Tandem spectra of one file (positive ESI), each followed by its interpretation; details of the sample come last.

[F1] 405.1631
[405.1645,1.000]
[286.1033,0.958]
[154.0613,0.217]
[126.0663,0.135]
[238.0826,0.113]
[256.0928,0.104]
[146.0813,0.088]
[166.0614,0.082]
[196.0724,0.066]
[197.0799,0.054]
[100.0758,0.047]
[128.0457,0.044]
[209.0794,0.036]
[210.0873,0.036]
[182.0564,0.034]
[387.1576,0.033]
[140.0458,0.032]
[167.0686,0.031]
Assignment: Small ions: 154.0613 C6H8N3O2+, 146.0813 C6H12NO3+, 126.0663 C5H8N3O+. tR 178 s.

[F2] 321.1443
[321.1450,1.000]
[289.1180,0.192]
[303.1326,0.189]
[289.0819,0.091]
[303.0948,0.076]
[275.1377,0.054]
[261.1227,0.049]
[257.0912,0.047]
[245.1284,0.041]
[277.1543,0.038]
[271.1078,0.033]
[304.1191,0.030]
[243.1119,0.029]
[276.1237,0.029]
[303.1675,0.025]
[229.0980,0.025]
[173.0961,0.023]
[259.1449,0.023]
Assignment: No confident match or formula. tR 186 s.

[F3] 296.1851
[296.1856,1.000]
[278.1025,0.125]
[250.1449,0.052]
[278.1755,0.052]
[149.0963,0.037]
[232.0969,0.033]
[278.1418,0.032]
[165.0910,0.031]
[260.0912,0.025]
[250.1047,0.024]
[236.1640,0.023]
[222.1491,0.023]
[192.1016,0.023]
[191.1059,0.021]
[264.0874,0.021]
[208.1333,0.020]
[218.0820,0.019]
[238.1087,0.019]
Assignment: Small ions: 149.0963 C10H13O+. tR 173 s.

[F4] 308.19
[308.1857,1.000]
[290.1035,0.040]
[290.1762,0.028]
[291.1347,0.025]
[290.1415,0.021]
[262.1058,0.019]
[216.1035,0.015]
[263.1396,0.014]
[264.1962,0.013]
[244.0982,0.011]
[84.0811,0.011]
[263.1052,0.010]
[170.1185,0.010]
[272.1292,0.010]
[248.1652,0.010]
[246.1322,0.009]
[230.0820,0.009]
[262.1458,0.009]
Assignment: Small ions: 84.0811 C5H10N+. Possible markers: 84.0811 (lysine or pipecolate immonium). tR 185 s.

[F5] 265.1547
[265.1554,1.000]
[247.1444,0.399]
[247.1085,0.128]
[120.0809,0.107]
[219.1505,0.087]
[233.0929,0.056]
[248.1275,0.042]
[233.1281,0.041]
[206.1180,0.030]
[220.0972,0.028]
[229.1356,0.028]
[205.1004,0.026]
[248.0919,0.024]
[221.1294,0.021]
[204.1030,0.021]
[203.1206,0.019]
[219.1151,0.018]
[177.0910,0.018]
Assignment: Small ions: 120.0809 C8H10N+. Possible markers: 120.0809 (phenylalanine immonium). tR 177 s.

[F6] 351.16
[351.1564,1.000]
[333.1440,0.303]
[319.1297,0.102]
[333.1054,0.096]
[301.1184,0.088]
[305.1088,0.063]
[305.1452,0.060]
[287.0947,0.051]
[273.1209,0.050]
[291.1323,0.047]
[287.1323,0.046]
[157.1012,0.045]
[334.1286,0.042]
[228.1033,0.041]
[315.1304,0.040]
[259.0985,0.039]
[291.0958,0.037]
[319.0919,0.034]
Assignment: Probably not a sample metabolite as such: calcium adduct ion, CaC16H27N2O4+. tR 181 s.

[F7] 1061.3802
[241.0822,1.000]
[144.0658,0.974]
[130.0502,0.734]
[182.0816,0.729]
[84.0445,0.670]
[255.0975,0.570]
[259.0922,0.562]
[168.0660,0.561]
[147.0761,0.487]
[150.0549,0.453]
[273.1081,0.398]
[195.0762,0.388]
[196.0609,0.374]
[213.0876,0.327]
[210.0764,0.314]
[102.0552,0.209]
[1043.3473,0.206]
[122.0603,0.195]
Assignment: Small ions: 168.0660 C8H10NO3+, 147.0761 C5H11N2O3+, 144.0658 C6H10NO3+, 130.0502 C5H8NO3+, 122.0603 C7H8NO+, 102.0552 C4H8NO2+, 84.0445 C4H6NO+. Possible markers: 84.0445 (glutamate or glutamine fragment). tR 169 s.

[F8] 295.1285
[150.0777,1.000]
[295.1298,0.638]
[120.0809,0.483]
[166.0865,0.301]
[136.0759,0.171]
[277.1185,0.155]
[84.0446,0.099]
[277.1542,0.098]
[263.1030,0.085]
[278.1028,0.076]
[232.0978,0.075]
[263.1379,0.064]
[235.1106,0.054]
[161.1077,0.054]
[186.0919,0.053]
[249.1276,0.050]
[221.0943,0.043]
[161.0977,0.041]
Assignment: Small ions: 161.1077 C10H13N2+, 150.0777 C6H8N5+, 136.0759 C8H10NO+, 120.0809 C8H10N+, 84.0446 C4H6NO+. Possible markers: 136.0759 (tyrosine immonium), 120.0809 (phenylalanine immonium). tR 176 s.

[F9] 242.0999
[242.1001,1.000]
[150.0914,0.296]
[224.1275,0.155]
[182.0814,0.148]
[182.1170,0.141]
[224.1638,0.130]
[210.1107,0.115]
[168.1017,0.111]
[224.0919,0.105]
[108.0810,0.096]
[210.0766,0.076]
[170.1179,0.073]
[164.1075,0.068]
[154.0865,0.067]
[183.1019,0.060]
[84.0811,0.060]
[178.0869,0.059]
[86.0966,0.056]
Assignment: Small ions: 170.1179 C9H16NO2+, 86.0966 C5H12N+, 84.0811 C5H10N+. Possible markers: 86.0966 (leucine or isoleucine immonium), 84.0811 (lysine or pipecolate immonium). tR 168 s.

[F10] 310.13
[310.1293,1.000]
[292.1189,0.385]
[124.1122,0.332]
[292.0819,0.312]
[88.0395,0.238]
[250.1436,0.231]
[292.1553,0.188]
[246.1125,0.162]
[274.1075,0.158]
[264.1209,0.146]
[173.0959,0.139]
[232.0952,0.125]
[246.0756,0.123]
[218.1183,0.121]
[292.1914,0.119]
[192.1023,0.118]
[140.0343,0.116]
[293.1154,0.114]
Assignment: Probably not a sample metabolite as such: calcium adduct ion, CaC12H25NO4Na+. tR 167 s.

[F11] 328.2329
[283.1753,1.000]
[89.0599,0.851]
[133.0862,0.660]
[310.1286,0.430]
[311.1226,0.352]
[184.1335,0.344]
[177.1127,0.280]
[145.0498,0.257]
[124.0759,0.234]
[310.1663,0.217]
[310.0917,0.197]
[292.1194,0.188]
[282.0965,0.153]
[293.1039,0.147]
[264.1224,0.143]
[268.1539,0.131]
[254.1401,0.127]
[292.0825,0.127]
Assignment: Small ions: 124.0759 C7H10NO+, 89.0599 C4H9O2+. Possible markers: 89.0599 (polyethylene glycol unit). tR 171 s.

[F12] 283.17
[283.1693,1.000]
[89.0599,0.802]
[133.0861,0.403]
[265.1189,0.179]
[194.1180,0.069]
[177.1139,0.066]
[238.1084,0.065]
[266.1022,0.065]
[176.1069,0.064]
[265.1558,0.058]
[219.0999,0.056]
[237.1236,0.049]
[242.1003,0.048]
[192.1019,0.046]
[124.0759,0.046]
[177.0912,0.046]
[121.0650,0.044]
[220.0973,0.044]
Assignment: Small ions: 133.0861 C6H13O3+, 121.0650 C8H9O+, 89.0599 C4H9O2+. Possible markers: 133.0861 (polyethylene glycol unit), 89.0599 (polyethylene glycol unit). tR 167 s.

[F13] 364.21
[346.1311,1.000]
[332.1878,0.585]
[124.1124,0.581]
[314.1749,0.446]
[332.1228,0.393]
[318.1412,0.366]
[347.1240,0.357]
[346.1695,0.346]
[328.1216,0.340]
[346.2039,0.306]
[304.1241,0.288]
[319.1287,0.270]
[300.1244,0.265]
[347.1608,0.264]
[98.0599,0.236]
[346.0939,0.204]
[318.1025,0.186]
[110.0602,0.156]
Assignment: Small ions: 124.1124 C8H14N+, 110.0602 C6H8NO+. tR 182 s.

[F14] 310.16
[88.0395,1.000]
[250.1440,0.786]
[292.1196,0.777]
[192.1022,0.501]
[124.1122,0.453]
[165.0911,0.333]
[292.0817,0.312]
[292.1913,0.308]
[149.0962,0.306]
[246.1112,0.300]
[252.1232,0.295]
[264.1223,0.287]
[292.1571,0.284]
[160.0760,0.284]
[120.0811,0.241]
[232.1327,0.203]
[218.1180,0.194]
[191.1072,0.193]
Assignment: Small ions: 149.0962 C10H13O+, 124.1122 C8H14N+, 120.0811 C8H10N+, 88.0395 C3H6NO2+. Possible markers: 120.0811 (phenylalanine immonium). tR 170 s.

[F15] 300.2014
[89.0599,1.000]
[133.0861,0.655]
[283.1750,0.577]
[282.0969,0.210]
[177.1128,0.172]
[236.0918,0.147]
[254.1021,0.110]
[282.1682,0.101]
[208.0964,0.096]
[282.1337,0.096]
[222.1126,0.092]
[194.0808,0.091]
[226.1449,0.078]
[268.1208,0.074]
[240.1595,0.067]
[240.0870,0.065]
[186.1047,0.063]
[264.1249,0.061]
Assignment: Small ions: 89.0599 C4H9O2+. Possible markers: 89.0599 (polyethylene glycol unit). tR 172 s.

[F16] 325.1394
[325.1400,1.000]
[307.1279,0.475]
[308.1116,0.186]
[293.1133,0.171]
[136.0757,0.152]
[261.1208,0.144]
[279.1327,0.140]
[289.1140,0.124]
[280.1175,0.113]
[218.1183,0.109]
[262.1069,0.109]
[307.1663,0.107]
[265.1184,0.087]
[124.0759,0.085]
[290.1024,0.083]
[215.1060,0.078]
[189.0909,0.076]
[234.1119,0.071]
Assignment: Small ions: 136.0757 C8H10NO+, 124.0759 C7H10NO+. Possible markers: 136.0757 (tyrosine immonium). tR 170 s.

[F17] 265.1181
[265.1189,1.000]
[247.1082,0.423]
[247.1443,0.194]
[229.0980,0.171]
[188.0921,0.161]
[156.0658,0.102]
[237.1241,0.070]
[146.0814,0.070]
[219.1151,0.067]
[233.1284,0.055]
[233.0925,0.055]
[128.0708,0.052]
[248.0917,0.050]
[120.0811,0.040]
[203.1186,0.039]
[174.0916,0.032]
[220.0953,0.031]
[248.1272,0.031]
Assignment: Small ions: 156.0658 C7H10NO3+, 146.0814 C6H12NO3+, 128.0708 C6H10NO2+, 120.0811 C8H10N+. tR 169 s.

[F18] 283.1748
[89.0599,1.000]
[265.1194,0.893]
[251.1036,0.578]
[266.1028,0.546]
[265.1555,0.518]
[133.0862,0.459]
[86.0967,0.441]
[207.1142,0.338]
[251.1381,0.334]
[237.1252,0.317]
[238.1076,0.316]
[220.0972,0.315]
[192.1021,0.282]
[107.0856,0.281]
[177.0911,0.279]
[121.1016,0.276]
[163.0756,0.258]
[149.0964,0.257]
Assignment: Small ions: 149.0964 C10H13O+, 133.0862 C6H13O3+, 121.1016 C9H13+, 89.0599 C4H9O2+, 86.0967 C5H12N+. Possible markers: 133.0862 (polyethylene glycol unit), 89.0599 (polyethylene glycol unit), 86.0967 (leucine or isoleucine immonium). tR 172 s.

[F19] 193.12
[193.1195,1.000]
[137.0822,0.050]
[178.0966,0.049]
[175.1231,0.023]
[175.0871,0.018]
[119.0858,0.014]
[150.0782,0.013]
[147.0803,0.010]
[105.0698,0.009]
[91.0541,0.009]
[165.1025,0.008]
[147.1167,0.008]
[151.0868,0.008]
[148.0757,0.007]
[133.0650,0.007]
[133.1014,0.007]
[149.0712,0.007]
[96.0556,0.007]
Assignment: Small ions: 165.1025 C9H13N2O+, 151.0868 C8H11N2O+, 137.0822 C6H9N4+, 119.0858 C9H11+, 96.0556 C4H6N3+. tR 170 s.

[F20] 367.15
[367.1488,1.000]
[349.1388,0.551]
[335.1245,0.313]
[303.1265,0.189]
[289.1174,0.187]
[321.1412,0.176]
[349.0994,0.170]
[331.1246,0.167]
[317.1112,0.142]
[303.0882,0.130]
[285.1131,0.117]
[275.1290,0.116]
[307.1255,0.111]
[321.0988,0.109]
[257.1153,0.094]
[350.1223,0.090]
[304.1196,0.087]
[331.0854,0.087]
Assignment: Not annotated. tR 183 s.

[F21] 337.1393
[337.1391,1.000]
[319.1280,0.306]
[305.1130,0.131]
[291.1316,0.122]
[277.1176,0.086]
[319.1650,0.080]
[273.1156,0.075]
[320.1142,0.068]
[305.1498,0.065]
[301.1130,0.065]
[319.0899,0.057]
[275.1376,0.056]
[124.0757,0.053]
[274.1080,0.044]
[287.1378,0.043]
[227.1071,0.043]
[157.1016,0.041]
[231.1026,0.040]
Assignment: Small ions: 157.1016 C12H13+, 124.0757 C7H10NO+. tR 174 s.

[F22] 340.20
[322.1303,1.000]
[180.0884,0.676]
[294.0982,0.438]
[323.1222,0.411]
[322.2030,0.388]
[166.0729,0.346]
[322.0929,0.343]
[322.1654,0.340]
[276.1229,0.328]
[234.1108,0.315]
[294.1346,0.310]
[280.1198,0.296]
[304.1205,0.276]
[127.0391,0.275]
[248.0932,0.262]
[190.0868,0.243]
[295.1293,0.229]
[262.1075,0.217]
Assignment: Small ions: 127.0391 C6H7O3+. tR 184 s.

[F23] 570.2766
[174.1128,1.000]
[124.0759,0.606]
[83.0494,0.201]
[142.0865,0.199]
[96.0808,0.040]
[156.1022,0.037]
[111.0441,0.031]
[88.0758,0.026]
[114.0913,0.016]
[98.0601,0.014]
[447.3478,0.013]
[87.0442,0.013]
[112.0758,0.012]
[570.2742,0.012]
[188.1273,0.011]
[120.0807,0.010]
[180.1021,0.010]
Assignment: Small ions: 174.1128 C8H16NO3+, 142.0865 C7H12NO2+, 124.0759 C7H10NO+, 83.0494 C5H7O+. tR 176 s.

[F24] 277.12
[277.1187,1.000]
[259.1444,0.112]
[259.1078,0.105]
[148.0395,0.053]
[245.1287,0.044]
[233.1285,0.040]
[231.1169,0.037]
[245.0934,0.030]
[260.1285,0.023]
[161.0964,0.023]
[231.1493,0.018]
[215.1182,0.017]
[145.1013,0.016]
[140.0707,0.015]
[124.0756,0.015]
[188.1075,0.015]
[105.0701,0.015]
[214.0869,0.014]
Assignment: Small ions: 140.0707 C7H10NO2+, 105.0701 C8H9+. tR 175 s.

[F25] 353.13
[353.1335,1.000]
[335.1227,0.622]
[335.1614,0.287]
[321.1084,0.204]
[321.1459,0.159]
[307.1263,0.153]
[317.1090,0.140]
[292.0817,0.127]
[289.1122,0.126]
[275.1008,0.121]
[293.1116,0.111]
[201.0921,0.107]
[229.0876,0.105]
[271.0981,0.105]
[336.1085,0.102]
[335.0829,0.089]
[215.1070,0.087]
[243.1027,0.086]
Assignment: Probably not a sample metabolite as such: calcium adduct ion, CaC16H26N2O2Cl+. This scan alone may not settle the call. tR 171 s.

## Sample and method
Source given for the study: environmental samples
Mass spectrometer: Q Exactive
Method: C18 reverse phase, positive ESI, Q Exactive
Material: seawater dissolved organic matter
Latitude and longitude as deposited: 34.85 N, 121.43 W
Extract: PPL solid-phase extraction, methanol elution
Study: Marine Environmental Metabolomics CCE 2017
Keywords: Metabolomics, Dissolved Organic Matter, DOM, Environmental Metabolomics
